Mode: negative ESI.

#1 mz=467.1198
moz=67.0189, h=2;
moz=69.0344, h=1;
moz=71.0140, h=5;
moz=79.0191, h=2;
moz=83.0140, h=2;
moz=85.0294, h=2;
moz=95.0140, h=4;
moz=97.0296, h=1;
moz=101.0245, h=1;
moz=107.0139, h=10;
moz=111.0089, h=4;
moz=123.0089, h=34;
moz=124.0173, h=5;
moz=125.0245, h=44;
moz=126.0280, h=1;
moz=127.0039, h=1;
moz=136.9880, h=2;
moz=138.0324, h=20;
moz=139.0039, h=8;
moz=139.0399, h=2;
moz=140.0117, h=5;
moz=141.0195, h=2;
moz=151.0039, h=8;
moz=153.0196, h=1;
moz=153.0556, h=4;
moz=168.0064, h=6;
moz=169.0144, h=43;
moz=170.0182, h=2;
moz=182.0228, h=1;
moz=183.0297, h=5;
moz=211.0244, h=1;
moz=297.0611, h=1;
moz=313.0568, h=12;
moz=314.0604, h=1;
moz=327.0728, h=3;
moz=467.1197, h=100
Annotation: Tentatively COc1ccc(OC2OC(COC(=O)c3cc(O)c(O)c(O)c3)C(O)C(O)C2O)cc1OC or a related isomer (C21H24O12, [M-H]-). Confidence 0.52. CE 27.5.
Peak formulas, by exact mass: 67.0189 = C4H3O-; 71.0140 = C3H3O2-; 79.0191 = C5H3O-; 85.0294 = C4H5O2-; 95.0140 = C5H3O2-; 111.0089 = C5H3O3-; 124.0173 = C6H4O3-•; 125.0245 = C6H5O3-; 138.0324 = C7H6O3-•; 139.0399 = C7H7O3-; 140.0117 = C6H4O4-•; 153.0556 = C8H9O3-; 168.0064 = C7H4O5-•; 169.0144 = C7H5O5-; 183.0297 = C8H7O5-; 313.0568 = C13H13O9- loss of C8H10O3; 327.0728 = C14H15O9- loss of C7H8O3; 467.1197 = precursor

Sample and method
Study organism: Callistemon rigidus
Instrument: Q Exactive
Project: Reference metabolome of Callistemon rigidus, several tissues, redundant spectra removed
